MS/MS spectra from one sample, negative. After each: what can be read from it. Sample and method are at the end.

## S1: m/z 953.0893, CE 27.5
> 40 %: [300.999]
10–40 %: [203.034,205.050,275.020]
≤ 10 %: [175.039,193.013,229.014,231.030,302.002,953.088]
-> [M-H]- of C41H30O27; a weak lead is O=C(O)CC1C(=O)Oc2c(O)c(O)cc3c2C1C(O)C(=O)OC1C2COC(=O)c4cc(O)c(O)c(O)c4-c4c(cc(O)c(O)c4O)C(=O)OC1C(OC3=O)C(OC(=O)c1cc(O)c(O)c(O)c1)O2 or something close to it.
Assigned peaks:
- 203.034 C11H7O4-
- 205.050 C11H9O4-
- 231.030 C12H7O5-
- 275.020 C13H7O7-
- 953.088 C41H29O27- precursor

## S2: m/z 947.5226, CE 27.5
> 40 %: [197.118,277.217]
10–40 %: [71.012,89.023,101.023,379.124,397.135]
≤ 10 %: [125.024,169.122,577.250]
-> Ion formula probably C47H79O19-.
Assigned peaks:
- 125.024 C6H5O3-
- 197.118 C11H17O3-
- 277.217 C18H29O2-
- 379.124 C15H23O11-
- 397.135 C15H25O12-
- 577.250 C26H41O14-

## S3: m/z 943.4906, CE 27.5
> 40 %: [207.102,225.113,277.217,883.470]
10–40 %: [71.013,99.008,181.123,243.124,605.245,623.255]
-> Ion formula probably C47H75O19-.
Assigned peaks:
- 181.123 C11H17O2-
- 207.102 C12H15O3-
- 225.113 C12H17O4-
- 243.124 C12H19O5-
- 277.217 C18H29O2-
- 605.245 C27H41O15-
- 623.255 C27H43O16-
- 883.470 C45H71O17- loss of C2H4O2

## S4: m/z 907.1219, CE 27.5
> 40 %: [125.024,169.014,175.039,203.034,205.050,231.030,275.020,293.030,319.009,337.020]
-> Ion formula probably C41H31O24-.
Assigned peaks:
- 169.014 C7H5O5-
- 175.039 C10H7O3-
- 203.034 C11H7O4-
- 205.050 C11H9O4-
- 231.030 C12H7O5-
- 275.020 C13H7O7-
- 293.030 C13H9O8-
- 337.020 C14H9O10-

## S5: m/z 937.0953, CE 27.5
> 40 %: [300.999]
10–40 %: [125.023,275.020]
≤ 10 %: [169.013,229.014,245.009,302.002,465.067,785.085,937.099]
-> [M-H]- of C41H30O26; a weak lead is Tellimagrandin II, O=C(OC1OC2COC(=O)c3cc(O)c(O)c(O)c3-c3c(cc(O)c(O)c3O)C(=O)OC2C(OC(=O)c2cc(O)c(O)c(O)c2)C1OC(=O)c1cc(O)c(O)c(O)c1)c1cc(O)c(O)c(O)c1 or something close to it. Likely class: Tannins.
Chance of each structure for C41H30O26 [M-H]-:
- Tellimagrandin II, O=C(OC1OC2COC(=O)c3cc(O)c(O)c(O)c3-c3c(cc(O)c(O)c3O)C(=O)OC2C(OC(=O)c2cc(O)c(O)c(O)c2)C1OC(=O)c1cc(O)c(O)c(O)c1)c1cc(O)c(O)c(O)c1 (14%)
- something else (86%)
Assigned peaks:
- 275.020 C13H7O7-
- 465.067 C20H17O13-
- 785.085 C34H25O22- loss of C7H4O4
- 937.099 C41H29O26- precursor

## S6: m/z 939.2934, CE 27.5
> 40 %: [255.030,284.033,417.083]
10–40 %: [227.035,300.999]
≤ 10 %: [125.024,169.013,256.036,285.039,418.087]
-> C46H51O21-; most likely C46H52O21 as [M-H]-. No structure assigned. Likely class: Flavonoids.
Assigned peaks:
- 227.035 C13H7O4-
- 284.033 C15H8O6-•
- 417.083 C20H17O10-

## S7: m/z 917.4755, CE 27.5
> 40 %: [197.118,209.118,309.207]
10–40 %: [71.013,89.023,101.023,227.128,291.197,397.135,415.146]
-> Ion formula probably C45H73O19-.
Assigned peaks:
- 197.118 C11H17O3-
- 209.118 C12H17O3-
- 227.128 C12H19O4-
- 291.197 C18H27O3-
- 309.207 C18H29O4-
- 397.135 C15H25O12-
- 415.146 C15H27O13-

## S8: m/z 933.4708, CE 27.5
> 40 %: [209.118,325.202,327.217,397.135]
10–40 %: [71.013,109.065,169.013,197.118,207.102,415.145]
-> Ion formula probably C45H73O20-.
Assigned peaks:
- 197.118 C11H17O3-
- 207.102 C12H15O3-
- 209.118 C12H17O3-
- 325.202 C18H29O5-
- 327.217 C18H31O5-
- 397.135 C15H25O12-
- 415.145 C15H27O13-

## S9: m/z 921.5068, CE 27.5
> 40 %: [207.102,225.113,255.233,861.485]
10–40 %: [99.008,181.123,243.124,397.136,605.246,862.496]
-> Ion formula probably C45H77O19-.
Assigned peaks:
- 207.102 C12H15O3-
- 225.113 C12H17O4-
- 243.124 C12H19O5-
- 255.233 C16H31O2-
- 397.136 C15H25O12-
- 605.246 C27H41O15-
- 861.485 C43H73O17- loss of C2H4O2
- 862.496 C43H74O17-•

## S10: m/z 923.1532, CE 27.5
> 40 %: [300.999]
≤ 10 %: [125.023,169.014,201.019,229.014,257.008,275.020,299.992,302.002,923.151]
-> C42H35O24-; most likely C42H36O24 as [M-H]-. No structure assigned. Likely class: Tannins.
Assigned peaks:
- 169.014 C7H5O5-
- 275.020 C13H7O7-
- 923.151 C42H35O24- precursor

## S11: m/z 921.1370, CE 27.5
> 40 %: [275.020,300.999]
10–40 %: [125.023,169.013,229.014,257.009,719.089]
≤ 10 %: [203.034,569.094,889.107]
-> C42H33O24-; most likely C42H34O24 as [M-H]-. No structure assigned. Likely class: Tannins.
Assigned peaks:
- 203.034 C11H7O4-
- 275.020 C13H7O7-
- 569.094 C27H21O14-
- 719.089 C34H23O18-

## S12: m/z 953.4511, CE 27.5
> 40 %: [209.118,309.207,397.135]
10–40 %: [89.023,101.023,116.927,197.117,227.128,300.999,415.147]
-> Ion formula probably C45H74ClO19-.
Assigned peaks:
- 209.118 C12H17O3-
- 227.128 C12H19O4-
- 309.207 C18H29O4-
- 397.135 C15H25O12-

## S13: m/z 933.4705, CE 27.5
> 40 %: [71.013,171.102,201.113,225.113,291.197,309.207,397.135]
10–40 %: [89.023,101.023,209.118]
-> Ion formula probably C45H73O20-.
Assigned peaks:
- 201.113 C10H17O4-
- 209.118 C12H17O3-
- 225.113 C12H17O4-
- 291.197 C18H27O3-
- 309.207 C18H29O4-
- 397.135 C15H25O12-

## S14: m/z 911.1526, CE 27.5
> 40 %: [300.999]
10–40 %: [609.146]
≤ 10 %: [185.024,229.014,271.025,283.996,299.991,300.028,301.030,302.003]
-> Ion formula probably C41H35O24-.

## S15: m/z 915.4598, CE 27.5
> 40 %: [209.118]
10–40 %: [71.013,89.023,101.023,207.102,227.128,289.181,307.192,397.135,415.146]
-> Ion formula probably C45H71O19-.
Assigned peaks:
- 207.102 C12H15O3-
- 209.118 C12H17O3-
- 227.128 C12H19O4-
- 289.181 C18H25O3-
- 307.192 C18H27O4-
- 397.135 C15H25O12-
- 415.146 C15H27O13-

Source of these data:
Study organism: Triadica sebifera
Mass spectrometer: Q Exactive
Title: Reference metabolome of Triadica sebifera, several tissues, redundant spectra removed
